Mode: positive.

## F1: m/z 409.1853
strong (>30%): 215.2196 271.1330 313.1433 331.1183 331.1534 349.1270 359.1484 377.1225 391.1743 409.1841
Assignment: Ion C21H29O8+, likely [M+H]+ of C21H28O8; structure open. Retention time: 6.5 min.

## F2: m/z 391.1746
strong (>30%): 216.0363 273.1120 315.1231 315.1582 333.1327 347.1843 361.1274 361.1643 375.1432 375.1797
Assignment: Composition C21H27O7+; not identified further. Estimated probability 0.98. Retention time: 6.9 min.
Annotated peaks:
  361.1643 = C20H25O6+ (loss of CH2O)
  315.1231 = C18H19O5+ (loss of C3H8O2)
  273.1120 = C16H17O4+

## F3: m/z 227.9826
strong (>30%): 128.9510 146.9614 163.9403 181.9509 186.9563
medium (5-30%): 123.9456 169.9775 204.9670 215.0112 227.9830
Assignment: Likely inorganic or metal-containing ion. Estimated probability 0.80. Retention time: 6.8 min.

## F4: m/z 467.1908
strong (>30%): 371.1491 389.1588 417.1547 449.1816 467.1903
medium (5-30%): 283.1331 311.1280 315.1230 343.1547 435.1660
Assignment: Ion C23H31O10+, likely [M+H]+ of C23H30O10; structure open. Estimated probability 0.83. Retention time: 6.4 min.
Annotated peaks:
  467.1903 = C23H31O10+ (precursor)
  449.1816 = C23H29O9+ (loss of H2O)
  435.1660 = C22H27O9+ (loss of CH4O)
  417.1547 = C22H25O8+ (loss of CH6O2)
  371.1491 = C21H23O6+ (loss of C2H8O4)
  343.1547 = C20H23O5+
  315.1230 = C18H19O5+
  283.1331 = C18H19O3+

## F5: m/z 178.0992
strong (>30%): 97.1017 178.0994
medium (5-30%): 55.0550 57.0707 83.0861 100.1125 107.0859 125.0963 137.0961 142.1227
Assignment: Ion C8H17ClNO+, likely [M+H]+ of C8H16ClNO; structure open. Estimated probability 0.88. Retention time: 6.5 min.
Structure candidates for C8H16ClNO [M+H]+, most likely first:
  34% 8-chlorooctanamide, NC(=O)CCCCCCCCl
  6% 3-chlorooctanamide, CCCCCC(Cl)CC(N)=O
  60% other
Annotated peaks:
  178.0994 = C8H17ClNO+ (precursor)
  142.1227 = C8H16NO+ (loss of HCl)
  100.1125 = C6H14N+ (loss of C2H3ClO)
  97.1017 = C7H13+ (loss of CH4ClNO)
  83.0861 = C6H11+ (loss of C2H6ClNO)
  57.0707 = C4H9+
  55.0550 = C4H7+

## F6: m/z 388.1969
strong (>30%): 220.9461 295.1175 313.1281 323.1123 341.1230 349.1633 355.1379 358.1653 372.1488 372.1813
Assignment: Best ion formula, uncertain: C18H30NO8+. A better scan would help confirm this. Much of the strong signal is not assigned to this ion. Retention time: 6.4 min.

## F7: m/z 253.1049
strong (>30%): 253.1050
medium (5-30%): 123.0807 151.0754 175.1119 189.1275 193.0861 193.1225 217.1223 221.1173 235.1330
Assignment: Ion C11H18NaO5+, likely [M+Na]+ of C11H18O5; structure open. Estimated probability 0.85. Retention time: 6.9 min.
Annotated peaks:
  253.1050 = C11H18NaO5+ (precursor)
  193.0861 = C11H13O3+ (loss of H5NaO2)
  151.0754 = C9H11O2+
  123.0807 = C8H11O+

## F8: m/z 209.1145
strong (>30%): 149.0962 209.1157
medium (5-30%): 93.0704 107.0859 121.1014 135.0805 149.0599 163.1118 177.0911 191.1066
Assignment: Ion C10H18NaO3+, likely [M+Na]+ of C10H18O3; structure open. Estimated probability 0.73. Retention time: 6.9 min.
Annotated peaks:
  209.1157 = C10H18NaO3+ (precursor)
  149.0962 = C10H13O+ (loss of H5NaO2)
  135.0805 = C9H11O+ (loss of CH7NaO2)
  121.1014 = C9H13+ (loss of CH5NaO3)
  107.0859 = C8H11+
  93.0704 = C7H9+

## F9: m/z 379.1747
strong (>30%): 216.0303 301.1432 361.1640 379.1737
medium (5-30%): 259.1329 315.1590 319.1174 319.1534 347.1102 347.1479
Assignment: Ion C20H27O7+, likely [M+H]+ of C20H26O7; structure open. Estimated probability 0.97. Retention time: 6.6 min.
Annotated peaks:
  379.1737 = C20H27O7+ (precursor)
  319.1174 = C17H19O6+ (loss of C3H8O)
  315.1590 = C19H23O4+ (loss of CH2O2 + H2O)
  301.1432 = C18H21O4+ (loss of C2H6O3)
  259.1329 = C16H19O3+

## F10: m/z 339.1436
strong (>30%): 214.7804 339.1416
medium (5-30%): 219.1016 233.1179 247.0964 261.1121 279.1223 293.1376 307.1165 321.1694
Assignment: Mass differences fit C2H4O2 to 279.1223. No confident formula. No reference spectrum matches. Retention time: 6.7 min.

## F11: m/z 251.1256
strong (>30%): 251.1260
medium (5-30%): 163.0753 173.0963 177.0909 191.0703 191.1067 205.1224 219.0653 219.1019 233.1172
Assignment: Ion C12H20NaO4+, likely [M+Na]+ of C12H20O4; structure open. Estimated probability 0.85. Retention time: 6.4 min.
Annotated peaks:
  251.1260 = C12H20NaO4+ (precursor)
  191.1067 = C12H15O2+ (loss of H5NaO2)
  177.0909 = C11H13O2+ (loss of CH7NaO2)
  173.0963 = C12H13O+ (loss of H7NaO3)
  163.0753 = C10H11O2+ (loss of C2H9NaO2)

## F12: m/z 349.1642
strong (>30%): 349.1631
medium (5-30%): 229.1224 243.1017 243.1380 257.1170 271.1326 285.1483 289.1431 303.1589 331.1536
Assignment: Mass differences fit H2O to 331.1536, CH2O2 to 303.1589, C2H4O2 to 289.1431, CH2O2 + H2O to 285.1483. No confident formula. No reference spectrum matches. Retention time: 6.6 min.

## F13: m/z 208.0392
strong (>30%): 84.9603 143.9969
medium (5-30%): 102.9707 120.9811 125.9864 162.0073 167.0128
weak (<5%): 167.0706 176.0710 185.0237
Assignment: Likely calcium adduct ion: CaC7H10N3O2+. A better scan would help confirm this. Estimated probability 0.79. Retention time: 6.8 min.

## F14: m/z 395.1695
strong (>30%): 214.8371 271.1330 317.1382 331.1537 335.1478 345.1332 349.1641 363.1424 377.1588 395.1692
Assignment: Ion C20H27O8+, likely [M+H]+ of C20H26O8; structure open. Estimated probability 0.96. Retention time: 6.4 min.
Annotated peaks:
  395.1692 = C20H27O8+ (precursor)
  345.1332 = C19H21O6+ (loss of CH6O2)
  331.1537 = C19H23O5+ (loss of CH2O2 + H2O)
  317.1382 = C18H21O5+ (loss of C2H6O3)
  271.1330 = C17H19O3+

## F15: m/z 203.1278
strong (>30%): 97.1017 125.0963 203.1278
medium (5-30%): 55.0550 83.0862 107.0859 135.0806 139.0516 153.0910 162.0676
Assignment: [M+H]+ of C10H18O4; best candidate, uncertain: COC(=O)CCCCCCCC(=O)O. Estimated probability 0.63. Retention time: 6.9 min.
Structure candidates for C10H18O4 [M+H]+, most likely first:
  63% COC(=O)CCCCCCCC(=O)O
  9% Sebacic acid, O=C(O)CCCCCCCCC(=O)O
  28% other
Annotated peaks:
  203.1278 = C10H19O4+ (precursor)
  153.0910 = C9H13O2+ (loss of CH6O2)
  135.0806 = C9H11O+ (loss of CH8O3)
  125.0963 = C8H13O+ (loss of C2H6O3)
  107.0859 = C8H11+ (loss of C2H8O4)
  97.1017 = C7H13+
  83.0862 = C6H11+
  55.0550 = C4H7+

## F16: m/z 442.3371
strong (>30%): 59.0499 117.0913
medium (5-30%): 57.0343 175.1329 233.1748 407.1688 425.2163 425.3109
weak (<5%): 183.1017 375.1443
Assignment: [M+NH4]+ of C21H44O8, probably PPG (7), CC(O)COC(C)COC(C)COC(C)COC(C)COC(C)COC(C)CO. Likely class: Organooxygen compounds. Estimated probability 0.83. Retention time: 6.7 min.
Structure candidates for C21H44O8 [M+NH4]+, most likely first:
  83% PPG (7), CC(O)COC(C)COC(C)COC(C)COC(C)COC(C)COC(C)CO
  3% CC(O)COCC(C)OCC(C)OCC(C)OCC(C)OCC(C)OCC(C)O
  14% other
Annotated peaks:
  425.3109 = C21H45O8+ (loss of NH3)
  233.1748 = C12H25O4+
  183.1017 = C10H15O3+
  175.1329 = C9H19O3+
  117.0913 = C6H13O2+
  59.0499 = C3H7O+
  57.0343 = C3H5O+

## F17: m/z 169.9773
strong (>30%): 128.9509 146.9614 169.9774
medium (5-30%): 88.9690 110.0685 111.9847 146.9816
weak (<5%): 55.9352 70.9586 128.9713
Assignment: Likely inorganic or metal-containing ion. Estimated probability 0.80. Retention time: 6.4 min.

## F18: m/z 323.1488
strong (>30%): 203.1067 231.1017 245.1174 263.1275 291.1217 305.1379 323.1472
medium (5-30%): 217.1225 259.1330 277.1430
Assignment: Mass differences fit CH2O2 to 277.1430, C2H4O2 to 263.1275, CH2O2 + H2O to 259.1330. No confident formula. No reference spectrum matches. Retention time: 6.5 min.

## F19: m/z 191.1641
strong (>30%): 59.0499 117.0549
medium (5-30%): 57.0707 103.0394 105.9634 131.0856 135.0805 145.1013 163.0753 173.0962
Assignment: Ion C10H23O3+, likely [M+H]+ of C10H22O3; structure open. Retention time: 6.7 min.

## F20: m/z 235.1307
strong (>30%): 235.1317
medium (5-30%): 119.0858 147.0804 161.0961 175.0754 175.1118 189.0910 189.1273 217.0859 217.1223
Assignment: Ion C12H20NaO3+, likely [M+Na]+ of C12H20O3; structure open. Estimated probability 0.86. Retention time: 6.8 min.
Annotated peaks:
  235.1317 = C12H20NaO3+ (precursor)
  175.1118 = C12H15O+ (loss of H5NaO2)
  161.0961 = C11H13O+ (loss of CH7NaO2)
  147.0804 = C10H11O+ (loss of C2H9NaO2)
  119.0858 = C9H11+

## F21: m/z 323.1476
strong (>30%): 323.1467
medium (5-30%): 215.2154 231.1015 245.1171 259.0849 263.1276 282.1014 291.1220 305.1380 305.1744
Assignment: Mass differences fit H2O to 305.1380, CH4O to 291.1220, C2H4O2 to 263.1276. No confident formula. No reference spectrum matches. Retention time: 6.9 min.

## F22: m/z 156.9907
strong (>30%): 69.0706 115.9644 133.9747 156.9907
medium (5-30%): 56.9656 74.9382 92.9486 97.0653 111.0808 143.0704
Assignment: Likely inorganic or metal-containing ion. Estimated probability 0.80. Retention time: 6.8 min.

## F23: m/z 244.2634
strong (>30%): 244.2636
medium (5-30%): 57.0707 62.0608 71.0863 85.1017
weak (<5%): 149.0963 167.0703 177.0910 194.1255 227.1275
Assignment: Ion C15H34NO+, likely [M+H]+ of C15H33NO; structure open. Estimated probability 0.79. Retention time: 6.9 min.
Structure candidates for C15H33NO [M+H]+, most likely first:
  10% 2-(tridecan-2-ylamino)ethanol, CCCCCCCCCCCC(C)NCCO
  90% other
Annotated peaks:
  244.2636 = C15H34NO+ (precursor)
  85.1017 = C6H13+
  71.0863 = C5H11+
  62.0608 = C2H8NO+
  57.0707 = C4H9+

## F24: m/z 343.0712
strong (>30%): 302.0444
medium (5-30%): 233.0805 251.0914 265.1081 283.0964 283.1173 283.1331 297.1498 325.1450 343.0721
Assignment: Likely calcium adduct ion: CaC10H22NO7Cl+. Estimated probability 0.66. Retention time: 6.9 min.

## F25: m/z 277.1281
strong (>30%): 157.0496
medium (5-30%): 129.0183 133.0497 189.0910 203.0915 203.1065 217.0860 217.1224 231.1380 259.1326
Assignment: [M+H]+ of C12H20O7; best candidate, uncertain: Triethyl citrate, CCOC(=O)CC(O)(CC(=O)OCC)C(=O)OCC. Likely class: Carboxylic acids and derivatives. Estimated probability 0.67. Retention time: 6.5 min.
Structure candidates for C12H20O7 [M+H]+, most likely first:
  67% Triethyl citrate, CCOC(=O)CC(O)(CC(=O)OCC)C(=O)OCC
  33% other
Annotated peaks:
  203.0915 = C9H15O5+ (loss of C3H6O2)
  157.0496 = C7H9O4+
  133.0497 = C5H9O4+
  129.0183 = C5H5O4+

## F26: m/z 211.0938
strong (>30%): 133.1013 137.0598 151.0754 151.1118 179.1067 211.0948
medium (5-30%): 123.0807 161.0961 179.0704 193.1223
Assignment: Ion C9H16NaO4+, likely [M+Na]+ of C9H16O4; structure open. Estimated probability 0.77. Retention time: 6.7 min.
Annotated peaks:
  211.0948 = C9H16NaO4+ (precursor)
  151.0754 = C9H11O2+ (loss of H5NaO2)
  137.0598 = C8H9O2+ (loss of CH7NaO2)
  123.0807 = C8H11O+ (loss of CH5NaO3)

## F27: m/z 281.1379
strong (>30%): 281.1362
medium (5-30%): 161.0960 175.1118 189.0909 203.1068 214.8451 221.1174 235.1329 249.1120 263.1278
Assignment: Mass differences fit H2O to 263.1278, CH4O to 249.1120, CH2O2 to 235.1329, C2H4O2 to 221.1174. Fragments with one fitting formula: 161.0960 C11H13O+. No confident formula. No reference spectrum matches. Retention time: 6.9 min.

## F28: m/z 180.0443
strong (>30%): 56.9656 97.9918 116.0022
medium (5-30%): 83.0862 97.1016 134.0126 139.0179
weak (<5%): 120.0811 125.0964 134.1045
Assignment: Likely calcium adduct ion: CaC6H10N3O+. Estimated probability 0.90. Retention time: 6.9 min.

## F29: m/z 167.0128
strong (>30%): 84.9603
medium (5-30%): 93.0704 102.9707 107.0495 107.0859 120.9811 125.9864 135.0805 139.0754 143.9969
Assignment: Likely calcium adduct ion: CaC5H7N2O2+. A better scan would help confirm this. Estimated probability 0.74. Retention time: 6.5 min.

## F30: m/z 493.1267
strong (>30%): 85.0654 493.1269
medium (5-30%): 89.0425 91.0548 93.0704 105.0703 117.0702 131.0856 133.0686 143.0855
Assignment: Fragments with one fitting formula: 143.0855 C11H11+, 131.0856 C10H11+, 117.0702 C9H9+, 105.0703 C8H9+, 93.0704 C7H9+, 91.0548 C7H7+, 85.0654 C5H9O+. Possible markers: 91.0548 (benzyl or tropylium). Candidate ion formulas, none certain: C22H25N2O9S+ 0.27. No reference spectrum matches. Retention time: 6.6 min.

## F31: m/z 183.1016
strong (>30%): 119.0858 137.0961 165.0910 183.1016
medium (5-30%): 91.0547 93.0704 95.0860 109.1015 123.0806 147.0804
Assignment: Ion C10H15O3+, likely [M+H]+ of C10H14O3; structure open. A better scan would help confirm this. Estimated probability 0.75. Retention time: 6.5 min.
Annotated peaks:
  183.1016 = C10H15O3+ (precursor)
  165.0910 = C10H13O2+ (loss of H2O)
  147.0804 = C10H11O+ (loss of 2 H2O)
  137.0961 = C9H13O+ (loss of CH2O2)
  123.0806 = C8H11O+ (loss of C2H4O2)
  119.0858 = C9H11+ (loss of CH2O2 + H2O)
  109.1015 = C8H13+ (loss of C2H2O3)
  95.0860 = C7H11+ (loss of C3H4O3)
  93.0704 = C7H9+ (loss of C3H6O3)
  91.0547 = C7H7+ (loss of C3H8O3)

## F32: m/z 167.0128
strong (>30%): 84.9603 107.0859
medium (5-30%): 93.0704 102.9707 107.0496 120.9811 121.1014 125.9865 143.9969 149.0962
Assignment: Likely calcium adduct ion: CaC5H7N2O2+. Estimated probability 0.54. Retention time: 6.9 min.

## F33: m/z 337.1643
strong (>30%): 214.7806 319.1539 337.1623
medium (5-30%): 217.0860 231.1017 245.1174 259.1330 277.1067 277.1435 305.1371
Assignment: Mass differences fit H2O to 319.1539, C2H4O2 to 277.1435. No confident formula. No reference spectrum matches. Retention time: 6.6 min.

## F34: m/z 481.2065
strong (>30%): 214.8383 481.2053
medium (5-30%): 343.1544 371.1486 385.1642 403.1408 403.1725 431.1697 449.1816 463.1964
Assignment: Ion C24H33O10+, likely [M+H]+ of C24H32O10; structure open. Estimated probability 0.86. Retention time: 6.9 min.
Annotated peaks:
  481.2053 = C24H33O10+ (precursor)
  463.1964 = C24H31O9+ (loss of H2O)
  449.1816 = C23H29O9+ (loss of CH4O)
  431.1697 = C23H27O8+ (loss of CH6O2)
  403.1408 = C21H23O8+ (loss of C3H10O2)
  385.1642 = C22H25O6+ (loss of C2H8O4)
  371.1486 = C21H23O6+
  343.1544 = C20H23O5+

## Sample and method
Source given for the study: environmental samples
Method: laboratory 8
Material: algae extract 15% in marine DOM
Extract: PPL solid-phase extraction
Study: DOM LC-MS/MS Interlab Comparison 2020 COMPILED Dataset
